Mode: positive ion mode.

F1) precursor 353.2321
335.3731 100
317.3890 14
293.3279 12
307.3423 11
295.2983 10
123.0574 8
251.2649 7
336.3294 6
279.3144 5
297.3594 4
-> Ion formula C20H33O5+; adduct and structure open. This scan alone may not settle the call. Some main peaks are unassigned, so the spectrum may be mixed. RT = 531 s

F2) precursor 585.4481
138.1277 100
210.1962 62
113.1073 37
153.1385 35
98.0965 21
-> Fragments with one fitting formula: 153.1385 C9H17N2+, 138.1277 C9H16N+, 113.1073 C6H13N2+, 98.0965 C6H12N+. No formula scored well. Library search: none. RT = 534 s

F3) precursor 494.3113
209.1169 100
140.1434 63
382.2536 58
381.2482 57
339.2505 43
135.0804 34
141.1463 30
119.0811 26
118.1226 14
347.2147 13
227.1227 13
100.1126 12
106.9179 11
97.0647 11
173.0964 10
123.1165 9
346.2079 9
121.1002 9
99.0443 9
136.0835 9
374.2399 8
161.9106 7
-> Ion formula probably C27H44NO7+. This scan alone may not settle the call. Confidence 0.76. RT = 536 s.
Peaks: 97.0647: C6H9O+; 99.0443: C5H7O2+; 121.1002: C9H13+; 123.1165: C9H15+; 135.0804: C9H11O+; 173.0964: C12H13O+; 209.1169: C12H17O3+; 339.2505: C20H35O4+; 381.2482: C21H35NO5+•

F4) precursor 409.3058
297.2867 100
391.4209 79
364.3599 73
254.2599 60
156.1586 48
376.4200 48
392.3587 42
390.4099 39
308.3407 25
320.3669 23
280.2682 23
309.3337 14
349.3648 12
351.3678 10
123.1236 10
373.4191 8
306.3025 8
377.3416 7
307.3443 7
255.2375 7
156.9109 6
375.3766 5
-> Ion formula probably C23H41N2O4+. This scan alone may not settle the call. Some main peaks are unassigned, so the spectrum may be mixed. RT = 539 s

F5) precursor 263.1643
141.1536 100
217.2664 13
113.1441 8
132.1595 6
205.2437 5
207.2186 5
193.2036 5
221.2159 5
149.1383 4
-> Ion formula C16H23O3+; adduct and structure open. This scan alone may not settle the call. Some main peaks are unassigned, so the spectrum may be mixed. RT = 541 s

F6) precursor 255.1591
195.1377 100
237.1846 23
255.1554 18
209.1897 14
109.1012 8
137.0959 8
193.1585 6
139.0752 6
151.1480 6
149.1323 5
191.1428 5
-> Likely formula C14H22O4 ([M+H]+, ion C14H23O4+). This scan alone may not settle the call. Confidence 0.81. RT = 542 s.
Peaks: 109.1012: C8H13+; 137.0959: C9H13O+; 139.0752: C8H11O2+; 149.1323: C11H17+; 151.1480: C11H19+; 191.1428: C13H19O+; 193.1585: C13H21O+; 195.1377: C12H19O2+

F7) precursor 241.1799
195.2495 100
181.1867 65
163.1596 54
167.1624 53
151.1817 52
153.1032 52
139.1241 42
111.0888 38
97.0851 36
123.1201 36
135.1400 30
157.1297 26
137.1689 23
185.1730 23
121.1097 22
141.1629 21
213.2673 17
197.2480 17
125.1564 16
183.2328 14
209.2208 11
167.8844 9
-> Ion formula C14H25O3+; adduct and structure open. This scan alone may not settle the call. Some main peaks are unassigned, so the spectrum may be mixed. RT = 543 s

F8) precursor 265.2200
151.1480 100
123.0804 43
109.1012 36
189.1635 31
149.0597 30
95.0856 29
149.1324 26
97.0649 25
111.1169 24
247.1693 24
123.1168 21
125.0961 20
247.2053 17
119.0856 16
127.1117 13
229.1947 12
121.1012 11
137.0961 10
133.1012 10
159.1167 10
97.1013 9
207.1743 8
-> No formula scored well. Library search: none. RT = 546 s

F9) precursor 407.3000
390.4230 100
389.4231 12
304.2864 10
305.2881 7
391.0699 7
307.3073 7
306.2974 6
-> Ion formula probably C22H39N4O3+. This scan alone may not settle the call. Some main peaks are unassigned, so the spectrum may be mixed. RT = 547 s

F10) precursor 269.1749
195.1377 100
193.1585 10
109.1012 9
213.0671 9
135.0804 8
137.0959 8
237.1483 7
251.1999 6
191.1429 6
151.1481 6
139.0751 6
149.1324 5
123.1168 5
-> Likely formula C15H24O4 ([M+H]+, ion C15H25O4+). Confidence 0.90. RT = 551 s.
Peaks: 109.1012: C8H13+; 123.1168: C9H15+; 135.0804: C9H11O+; 137.0959: C9H13O+; 139.0751: C8H11O2+; 149.1324: C11H17+; 151.1481: C11H19+; 191.1429: C13H19O+; 193.1585: C13H21O+; 195.1377: C12H19O2+; 237.1483: C14H21O3+

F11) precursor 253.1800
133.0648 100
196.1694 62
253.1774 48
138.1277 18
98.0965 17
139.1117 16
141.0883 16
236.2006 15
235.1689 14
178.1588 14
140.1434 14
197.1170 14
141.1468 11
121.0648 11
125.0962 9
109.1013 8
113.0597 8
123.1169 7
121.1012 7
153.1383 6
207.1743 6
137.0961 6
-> Ion formula probably C15H25O3+. The call may need more than this one scan. RT = 551 s

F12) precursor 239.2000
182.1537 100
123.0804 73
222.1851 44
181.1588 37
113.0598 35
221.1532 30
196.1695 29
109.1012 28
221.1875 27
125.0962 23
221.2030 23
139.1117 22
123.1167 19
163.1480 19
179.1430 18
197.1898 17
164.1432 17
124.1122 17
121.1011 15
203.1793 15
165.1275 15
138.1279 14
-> Likely formula C15H26O2 ([M+H]+, ion C15H27O2+). Confidence 0.78. RT = 552 s.
Peaks: 109.1012: C8H13+; 113.0598: C6H9O2+; 121.1011: C9H13+; 123.0804: C8H11O+; 123.1167: C9H15+; 125.0962: C8H13O+; 139.1117: C9H15O+; 163.1480: C12H19+; 165.1275: C11H17O+; 179.1430: C12H19O+; 181.1588: C12H21O+; 197.1898: C13H25O+; 203.1793: C15H23+

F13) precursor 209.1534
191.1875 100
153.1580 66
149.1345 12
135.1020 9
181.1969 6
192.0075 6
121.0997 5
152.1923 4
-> Ion formula probably C13H21O2+. This scan alone may not settle the call. Some main peaks are unassigned, so the spectrum may be mixed. RT = 553 s

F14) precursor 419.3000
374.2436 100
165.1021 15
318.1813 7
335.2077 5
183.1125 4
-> Neutral losses: C2H7N to 374.2436. Formula candidates: C23H39N4O3+, score 0.34. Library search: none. RT = 555 s

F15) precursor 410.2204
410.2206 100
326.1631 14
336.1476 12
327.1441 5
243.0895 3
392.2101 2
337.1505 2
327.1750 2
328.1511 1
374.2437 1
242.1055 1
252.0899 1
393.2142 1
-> Ion formula probably C21H33ClN3O3+. Confidence 0.57. RT = 555 s.
Peaks: 242.1055: C11H17ClN3O+; 243.0895: C11H16ClN2O2+; 252.0899: C12H15ClN3O+; 326.1631: C16H25ClN3O2+; 336.1476: C17H23ClN3O2+; 374.2437: C21H32N3O3+; 392.2101: C21H31ClN3O2+; 410.2206: C21H33ClN3O3+ precursor

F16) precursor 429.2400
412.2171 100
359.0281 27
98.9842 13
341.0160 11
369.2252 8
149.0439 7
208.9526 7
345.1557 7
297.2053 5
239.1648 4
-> Reads as siloxane background ion. This scan alone may not settle the call. Confidence 0.93. RT = 558 s

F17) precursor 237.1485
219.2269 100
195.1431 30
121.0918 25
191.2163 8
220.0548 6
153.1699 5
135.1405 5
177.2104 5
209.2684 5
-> Ion formula probably C14H21O3+. This scan alone may not settle the call. Some main peaks are unassigned, so the spectrum may be mixed. RT = 560 s

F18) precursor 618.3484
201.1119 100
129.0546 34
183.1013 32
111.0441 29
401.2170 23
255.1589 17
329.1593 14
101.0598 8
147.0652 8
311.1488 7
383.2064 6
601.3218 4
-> Likely (AA-BD)3 cyclic, O=C1CCCCC(=O)OCCCCOC(=O)CCCCC(=O)OCCCCOC(=O)CCCCC(=O)OCCCCO1 (C30H48O12, [M+NH4]+). Likely class: Carboxylic acids and derivatives. Confidence 0.82. RT = 563 s.
Ranked candidates for C30H48O12 [M+NH4]+: (AA-BD)3 cyclic, O=C1CCCCC(=O)OCCCCOC(=O)CCCCC(=O)OCCCCOC(=O)CCCCC(=O)OCCCCO1: 82%; not listed: 18%
Peaks: 101.0598: C5H9O2+; 111.0441: C6H7O2+; 129.0546: C6H9O3+; 147.0652: C6H11O4+; 183.1013: C10H15O3+; 201.1119: C10H17O4+; 255.1589: C14H23O4+; 311.1488: C16H23O6+; 329.1593: C16H25O7+; 383.2064: C20H31O7+; 401.2170: C20H33O8+; 601.3218: C30H49O12+

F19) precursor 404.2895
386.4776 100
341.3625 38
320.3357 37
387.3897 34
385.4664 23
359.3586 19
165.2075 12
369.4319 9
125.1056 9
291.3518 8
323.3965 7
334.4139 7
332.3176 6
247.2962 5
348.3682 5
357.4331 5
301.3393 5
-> Ion formula C23H38N3O3+; adduct and structure open. This scan alone may not settle the call. RT = 567 s

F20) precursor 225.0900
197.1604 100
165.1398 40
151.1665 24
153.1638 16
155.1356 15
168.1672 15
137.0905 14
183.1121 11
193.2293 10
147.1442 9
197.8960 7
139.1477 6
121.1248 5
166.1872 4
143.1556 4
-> Ion formula C15H13O2+; adduct and structure open. This scan alone may not settle the call. Some main peaks are unassigned, so the spectrum may be mixed. RT = 572 s

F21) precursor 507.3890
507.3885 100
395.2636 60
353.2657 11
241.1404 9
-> Formula candidates: C28H51N4O4+, score 0.09. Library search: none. RT = 572 s

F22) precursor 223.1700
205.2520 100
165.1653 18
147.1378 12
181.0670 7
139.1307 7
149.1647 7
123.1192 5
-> Ion formula C14H23O2+; adduct and structure open. This scan alone may not settle the call. Some main peaks are unassigned, so the spectrum may be mixed. RT = 574 s

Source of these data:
Source: Homo sapiens
Instrument: LTQ Orbitrap Velos
Preparation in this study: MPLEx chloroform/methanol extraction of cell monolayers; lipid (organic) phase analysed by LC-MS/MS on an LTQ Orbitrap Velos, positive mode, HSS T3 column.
Sample metadata: time: 24 h; material: primary human airway epithelial cells; treatment: icMERS-CoV infection; method: lipidomics LC-MS/MS positive mode, HSS T3 column, LTQ Orbitrap Velos
Project: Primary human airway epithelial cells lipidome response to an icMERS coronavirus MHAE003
